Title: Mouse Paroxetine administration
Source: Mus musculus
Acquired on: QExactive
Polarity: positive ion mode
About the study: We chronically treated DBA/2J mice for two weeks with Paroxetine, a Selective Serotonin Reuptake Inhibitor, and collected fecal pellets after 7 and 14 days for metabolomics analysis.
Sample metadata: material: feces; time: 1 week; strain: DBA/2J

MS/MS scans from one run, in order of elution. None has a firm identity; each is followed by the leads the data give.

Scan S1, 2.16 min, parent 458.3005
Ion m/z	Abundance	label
86.0966	100	C5H12N+
70.0655	42	C4H8N+
72.0812	34	C4H10N+
242.1502	26	C11H20N3O3+
120.0809	24
84.0810	14	C5H10N+
247.1095	13	C16H13N3+•
129.1024	13
131.1181	12	C6H15N2O+
136.0758	12	C8H10NO+
116.0708	9	C5H10NO2+
84.0446	9	C4H6NO+
229.1189	8	C10H17N2O4+
185.1651	8	C10H21N2O+
229.1551	8	C11H21N2O3+
225.1239	8	C11H17N2O3+
228.1346	7	C10H18N3O3+
183.1132	7	C9H15N2O2+
101.0711	7	C4H9N2O+
166.0865	6	C9H12NO2+
118.0865	6	C5H12NO2+
102.0550	6	C4H8NO2+
110.0714	5	C5H8N3+
249.1237	5	C13H17N2O3+
215.1395	5	C10H19N2O3+
341.2185	5	C16H29N4O4+
201.1237	4	C9H17N2O3+
213.1600	4	C11H21N2O2+
87.0999	4
Ion formula probably C21H40N5O6+. This scan alone may not settle the call.

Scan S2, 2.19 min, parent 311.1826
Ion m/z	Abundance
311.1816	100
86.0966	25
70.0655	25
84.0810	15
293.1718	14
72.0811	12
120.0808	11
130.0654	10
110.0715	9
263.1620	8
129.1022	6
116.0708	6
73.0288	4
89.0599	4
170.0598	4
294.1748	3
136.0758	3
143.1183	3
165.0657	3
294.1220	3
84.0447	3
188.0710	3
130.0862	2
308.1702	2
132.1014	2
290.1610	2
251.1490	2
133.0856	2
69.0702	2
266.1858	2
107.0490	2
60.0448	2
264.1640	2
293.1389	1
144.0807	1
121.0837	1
Mass differences fit H2O to 293.1718. Formula candidates: C13H23N6O3+ (94% of fragment height). Top candidate: [M+H]+ of C13H22N6O3. Assuming C13H23N6O3+: fragments: 293.1718 C13H21N6O2+, 263.1620 C12H19N6O+, 165.0657 C8H9N2O2+, 144.0807 C10H10N+, 143.1183 C7H15N2O+, 136.0758 C8H10NO+, 132.1014 C6H14NO2+, 130.0862 C6H12NO2+, 130.0654 C9H8N+, 116.0708 C5H10NO2+, 110.0715 C5H8N3+, 107.0490 C7H7O+, 86.0966 C5H12N+, 84.0810 C5H10N+, 84.0447 C4H6NO+, 73.0288 C3H5O2+, 72.0811 C4H10N+, 70.0655 C4H8N+, 69.0702 C5H9+, 60.0448 C2H6NO+.

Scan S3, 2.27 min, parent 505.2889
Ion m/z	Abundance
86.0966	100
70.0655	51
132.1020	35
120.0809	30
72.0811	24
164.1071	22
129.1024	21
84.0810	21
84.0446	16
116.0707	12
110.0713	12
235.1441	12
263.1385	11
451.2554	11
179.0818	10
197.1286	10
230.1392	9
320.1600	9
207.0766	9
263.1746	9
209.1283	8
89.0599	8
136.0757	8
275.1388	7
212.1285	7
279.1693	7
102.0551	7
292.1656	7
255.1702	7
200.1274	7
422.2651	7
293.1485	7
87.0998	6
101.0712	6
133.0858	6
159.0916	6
Small ions: 159.0916 C10H11N2+, 116.0707 C5H10NO2+, 102.0551 C4H8NO2+, 101.0712 C4H9N2O+, 89.0599 C4H9O2+, 86.0966 C5H12N+, 84.0810 C5H10N+, 84.0446 C4H6NO+, 72.0811 C4H10N+, 70.0655 C4H8N+. Possible markers: 86.0966 (leucine or isoleucine immonium), 84.0810 (lysine or pipecolate immonium), 84.0446 (glutamate or glutamine fragment).

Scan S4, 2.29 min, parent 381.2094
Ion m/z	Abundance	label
86.0966	100	C5H12N+
381.2134	96	C16H30N4NaO5+ precursor
268.1267	78	C10H19N3NaO4+
70.0655	66	C4H8N+
140.0684	51	C5H11NNaO2+
84.0810	45	C5H10N+
72.0812	43	C4H10N+
120.0809	42
155.0429	34	C4H8N2NaO3+
116.0707	24	C5H10NO2+
110.0713	18	C5H8N3+
323.1598	18	C14H24N2NaO5+
129.1022	15
84.0447	14	C4H6NO+
136.0761	12	C8H10NO+
130.0867	11	C6H12NO2+
104.0528	11
56.0502	10	C3H6N+
132.1020	10	C6H14NO2+
74.0604	9	C3H8NO+
255.0659	9
222.1214	8	C9H17N3NaO2+
102.0549	8	C4H8NO2+
87.1001	7
166.0872	7	C9H12NO2+
156.0774	7	C6H10N3O2+
221.1300	6
269.1313	6
69.0704	6	C5H9+
60.0451	6	C2H6NO+
217.1385	5
170.0820	5	C8H12NO3+
143.1185	5	C7H15N2O+
363.1571	5
177.0549	5	C10H9O3+
213.1250	5	C13H18NaO+
Likely formula C16H30N4O5 ([M+Na]+, ion C16H30N4NaO5+).

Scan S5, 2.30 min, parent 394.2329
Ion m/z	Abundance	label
136.0758	100	C8H10NO+
86.0966	96	C5H12N+
235.1444	56	C13H19N2O2+
72.0811	54	C4H10N+
282.1423	48
120.0809	33
70.0655	29	C4H8N+
84.0810	21	C5H10N+
263.1394	18	C14H19N2O3+
116.0708	12	C5H10NO2+
132.1021	10	C6H14NO2+
129.1024	9
249.1602	8	C14H21N2O2+
137.0791	8
236.1484	8
130.0864	7	C6H12NO2+
177.1025	7	C10H13N2O+
189.1236	7	C8H17N2O3+
128.0708	6	C6H10NO2+
143.1181	6	C7H15N2O+
228.1348	6	C10H18N3O3+
110.0714	5	C5H8N3+
87.0998	5
84.0446	5	C4H6NO+
183.1130	5	C9H15N2O2+
166.0860	5	C9H12NO2+
102.0552	4	C4H8NO2+
205.0975	4	C11H13N2O2+
56.0500	4	C3H6N+
Likely formula C20H31N3O5 ([M+H]+, ion C20H32N3O5+).
Candidates for C20H31N3O5 [M+H]+, with the chance of each: Tyr-Val-Leu, CC(C)CC(NC(=O)C(NC(=O)C(N)Cc1ccc(O)cc1)C(C)C)C(=O)O: 7% | Val-Tyr-Ile, CCC(C)C(NC(=O)C(Cc1ccc(O)cc1)NC(=O)C(N)C(C)C)C(=O)O: 3% | something else: 90%

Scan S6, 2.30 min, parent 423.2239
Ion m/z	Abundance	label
86.0966	100	C5H12N+
70.0655	54	C4H8N+
120.0809	42
72.0812	40	C4H10N+
84.0810	34	C5H10N+
310.1735	29
116.0707	24	C5H10NO2+
211.1056	19
110.0714	14	C5H8N3+
84.0447	13	C4H6NO+
129.1022	13
132.1021	12	C6H14NO2+
136.0761	10	C8H10NO+
130.0863	9	C6H12NO2+
74.0605	8	C3H8NO+
104.0528	8
143.1181	7	C7H15N2O+
56.0501	7	C3H6N+
140.0687	6
60.0449	6	C2H6NO+
264.1673	6
201.1229	6	C9H17N2O3+
87.0999	5
69.0702	5	C5H9+
102.0549	5	C4H8NO2+
87.0554	4	C3H7N2O+
311.1756	4
147.1134	4	C6H15N2O2+
207.1131	4	C11H15N2O2+
Likely formula C20H30N4O6 ([M+H]+, ion C20H31N4O6+).

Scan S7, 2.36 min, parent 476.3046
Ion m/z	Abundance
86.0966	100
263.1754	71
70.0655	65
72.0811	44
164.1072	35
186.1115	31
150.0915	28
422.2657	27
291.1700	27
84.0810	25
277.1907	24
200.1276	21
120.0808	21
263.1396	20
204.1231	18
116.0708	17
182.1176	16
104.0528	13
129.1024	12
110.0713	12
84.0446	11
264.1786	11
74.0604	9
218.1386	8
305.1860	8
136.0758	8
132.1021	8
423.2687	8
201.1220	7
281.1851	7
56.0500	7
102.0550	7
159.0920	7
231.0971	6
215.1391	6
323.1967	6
Small ions: 159.0920 C10H11N2+, 116.0708 C5H10NO2+, 102.0550 C4H8NO2+, 86.0966 C5H12N+, 84.0810 C5H10N+, 84.0446 C4H6NO+, 74.0604 C3H8NO+, 72.0811 C4H10N+, 70.0655 C4H8N+, 56.0500 C3H6N+. Possible markers: 86.0966 (leucine or isoleucine immonium), 84.0810 (lysine or pipecolate immonium), 70.0655 (proline immonium).

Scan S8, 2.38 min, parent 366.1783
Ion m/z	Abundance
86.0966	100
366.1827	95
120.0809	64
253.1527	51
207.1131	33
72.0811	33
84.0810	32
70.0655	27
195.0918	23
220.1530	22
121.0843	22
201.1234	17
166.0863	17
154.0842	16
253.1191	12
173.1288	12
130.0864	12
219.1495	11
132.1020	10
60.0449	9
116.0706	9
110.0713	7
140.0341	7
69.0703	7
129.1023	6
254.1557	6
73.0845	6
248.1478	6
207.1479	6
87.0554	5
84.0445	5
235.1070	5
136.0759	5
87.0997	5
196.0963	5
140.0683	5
Small ions: 140.0341 C6H6NO3+, 116.0706 C5H10NO2+, 87.0554 C3H7N2O+, 86.0966 C5H12N+, 84.0810 C5H10N+, 84.0445 C4H6NO+, 72.0811 C4H10N+, 70.0655 C4H8N+, 69.0703 C5H9+, 60.0449 C2H6NO+. Possible markers: 86.0966 (leucine or isoleucine immonium), 84.0810 (lysine or pipecolate immonium), 70.0655 (proline immonium). Formula candidates: C14H29N3O6P+ (91% of fragment height).

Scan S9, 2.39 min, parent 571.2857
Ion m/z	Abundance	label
86.0966	100	C5H12N+
70.0655	97	C4H8N+
72.0811	49	C4H10N+
84.0810	31	C5H10N+
116.0707	25	C5H10NO2+
120.0808	24
229.1549	22	C11H21N2O3+
110.0715	17	C5H8N3+
129.1023	16
571.2852	16	C26H40N6NaO7+ precursor
136.0757	16	C8H10NO+
215.1393	15	C10H19N2O3+
84.0446	14	C4H6NO+
185.0921	12	C8H13N2O3+
102.0552	11	C4H8NO2+
74.0604	9	C3H8NO+
87.0555	9	C3H7N2O+
245.1130	8
213.0866	7
87.0999	7
155.0813	6	C7H11N2O2+
101.0710	6	C4H9N2O+
143.1180	6	C7H15N2O+
159.0920	6	C10H11N2+
201.1234	6	C9H17N2O3+
130.0863	6	C6H12NO2+
104.0528	5
183.1492	5	C10H19N2O+
132.1019	5	C6H14NO2+
56.0501	5	C3H6N+
187.1075	5	C8H15N2O3+
187.1444	5	C9H19N2O2+
60.0449	5	C2H6NO+
199.1807	5	C11H23N2O+
69.0702	5	C5H9+
326.1713	5
Likely formula C26H40N6O7 ([M+Na]+, ion C26H40N6NaO7+). This ion alone may not settle the call.

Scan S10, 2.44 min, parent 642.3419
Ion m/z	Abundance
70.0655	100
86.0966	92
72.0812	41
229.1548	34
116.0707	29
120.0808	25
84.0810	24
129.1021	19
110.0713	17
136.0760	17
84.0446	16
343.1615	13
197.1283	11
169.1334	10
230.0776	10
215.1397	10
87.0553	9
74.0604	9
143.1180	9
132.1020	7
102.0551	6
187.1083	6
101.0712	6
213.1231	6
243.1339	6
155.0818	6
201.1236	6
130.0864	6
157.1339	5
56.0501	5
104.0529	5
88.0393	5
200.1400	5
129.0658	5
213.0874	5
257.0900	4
Small ions: 136.0760 C8H10NO+, 116.0707 C5H10NO2+, 102.0551 C4H8NO2+, 101.0712 C4H9N2O+, 87.0553 C3H7N2O+, 86.0966 C5H12N+, 84.0810 C5H10N+, 84.0446 C4H6NO+, 74.0604 C3H8NO+, 72.0812 C4H10N+, 70.0655 C4H8N+. Possible markers: 136.0760 (tyrosine immonium), 86.0966 (leucine or isoleucine immonium), 84.0810 (lysine or pipecolate immonium).

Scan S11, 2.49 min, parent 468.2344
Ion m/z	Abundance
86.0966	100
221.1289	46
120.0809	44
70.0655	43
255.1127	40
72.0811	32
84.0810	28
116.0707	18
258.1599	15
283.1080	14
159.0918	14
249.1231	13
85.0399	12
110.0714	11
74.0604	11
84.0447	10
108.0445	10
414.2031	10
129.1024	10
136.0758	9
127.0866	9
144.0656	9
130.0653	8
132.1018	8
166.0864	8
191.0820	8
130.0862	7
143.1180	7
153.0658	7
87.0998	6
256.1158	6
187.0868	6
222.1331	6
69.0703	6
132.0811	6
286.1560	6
Small ions: 159.0918 C10H11N2+, 144.0656 C6H10NO3+, 132.0811 C9H10N+, 130.0653 C9H8N+, 116.0707 C5H10NO2+, 86.0966 C5H12N+, 85.0399 C3H5N2O+, 84.0810 C5H10N+, 84.0447 C4H6NO+, 74.0604 C3H8NO+, 72.0811 C4H10N+, 70.0655 C4H8N+, 69.0703 C5H9+. Possible markers: 86.0966 (leucine or isoleucine immonium), 84.0810 (lysine or pipecolate immonium), 70.0655 (proline immonium). Formula candidates: C22H34N3O8+ (96% of fragment height).

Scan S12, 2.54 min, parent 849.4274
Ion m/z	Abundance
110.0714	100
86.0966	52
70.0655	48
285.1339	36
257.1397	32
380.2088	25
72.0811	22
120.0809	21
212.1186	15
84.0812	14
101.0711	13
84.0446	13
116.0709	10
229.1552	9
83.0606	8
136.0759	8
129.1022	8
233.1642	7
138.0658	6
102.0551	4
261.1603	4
Small ions: 138.0658 C6H8N3O+, 116.0709 C5H10NO2+, 101.0711 C4H9N2O+, 86.0966 C5H12N+, 84.0812 C5H10N+, 84.0446 C4H6NO+, 83.0606 C4H7N2+, 72.0811 C4H10N+, 70.0655 C4H8N+. Possible markers: 86.0966 (leucine or isoleucine immonium), 70.0655 (proline immonium).

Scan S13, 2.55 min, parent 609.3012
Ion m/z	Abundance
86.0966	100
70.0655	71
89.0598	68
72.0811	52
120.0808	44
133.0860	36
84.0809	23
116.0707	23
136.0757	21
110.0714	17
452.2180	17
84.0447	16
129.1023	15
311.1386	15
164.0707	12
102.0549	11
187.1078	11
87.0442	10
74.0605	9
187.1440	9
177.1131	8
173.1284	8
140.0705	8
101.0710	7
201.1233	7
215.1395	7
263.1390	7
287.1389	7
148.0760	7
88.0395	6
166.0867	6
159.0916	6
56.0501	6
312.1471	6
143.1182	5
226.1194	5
Small ions: 159.0916 C10H11N2+, 143.1182 C7H15N2O+, 116.0707 C5H10NO2+, 102.0549 C4H8NO2+, 101.0710 C4H9N2O+, 89.0598 C4H9O2+, 88.0395 C3H6NO2+, 87.0442 C4H7O2+, 86.0966 C5H12N+, 84.0809 C5H10N+, 84.0447 C4H6NO+, 74.0605 C3H8NO+, 72.0811 C4H10N+, 70.0655 C4H8N+, 56.0501 C3H6N+. Possible markers: 89.0598 (polyethylene glycol unit), 86.0966 (leucine or isoleucine immonium), 84.0809 (lysine or pipecolate immonium). Formula candidates: C30H45N2O11+ (96% of fragment height).

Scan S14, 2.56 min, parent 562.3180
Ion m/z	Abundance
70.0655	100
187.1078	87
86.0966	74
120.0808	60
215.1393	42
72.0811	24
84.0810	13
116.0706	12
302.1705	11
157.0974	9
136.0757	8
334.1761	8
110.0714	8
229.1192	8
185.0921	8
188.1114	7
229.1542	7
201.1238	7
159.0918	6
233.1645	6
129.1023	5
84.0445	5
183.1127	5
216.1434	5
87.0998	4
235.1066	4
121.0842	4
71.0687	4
Small ions: 159.0918 C10H11N2+, 157.0974 C7H13N2O2+, 116.0706 C5H10NO2+, 86.0966 C5H12N+, 84.0810 C5H10N+, 72.0811 C4H10N+, 70.0655 C4H8N+. Possible markers: 86.0966 (leucine or isoleucine immonium), 70.0655 (proline immonium).

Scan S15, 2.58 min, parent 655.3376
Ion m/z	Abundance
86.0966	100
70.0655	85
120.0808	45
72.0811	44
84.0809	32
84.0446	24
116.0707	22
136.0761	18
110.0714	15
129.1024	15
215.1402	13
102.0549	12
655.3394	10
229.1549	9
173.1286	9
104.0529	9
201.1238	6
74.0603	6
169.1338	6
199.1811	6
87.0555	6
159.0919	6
Small ions: 159.0919 C10H11N2+, 136.0761 C8H10NO+, 116.0707 C5H10NO2+, 102.0549 C4H8NO2+, 87.0555 C3H7N2O+, 86.0966 C5H12N+, 84.0809 C5H10N+, 84.0446 C4H6NO+, 74.0603 C3H8NO+, 72.0811 C4H10N+, 70.0655 C4H8N+. Possible markers: 136.0761 (tyrosine immonium), 86.0966 (leucine or isoleucine immonium), 84.0809 (lysine or pipecolate immonium).

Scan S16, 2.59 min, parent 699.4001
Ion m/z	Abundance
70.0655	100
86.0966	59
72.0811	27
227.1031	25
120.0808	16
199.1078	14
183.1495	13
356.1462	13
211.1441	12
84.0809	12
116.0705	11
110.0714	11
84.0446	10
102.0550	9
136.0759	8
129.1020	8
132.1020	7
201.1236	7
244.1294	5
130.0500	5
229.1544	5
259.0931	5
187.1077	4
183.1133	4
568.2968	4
Small ions: 116.0705 C5H10NO2+, 102.0550 C4H8NO2+, 86.0966 C5H12N+, 84.0809 C5H10N+, 84.0446 C4H6NO+, 72.0811 C4H10N+, 70.0655 C4H8N+. Possible markers: 86.0966 (leucine or isoleucine immonium), 70.0655 (proline immonium).
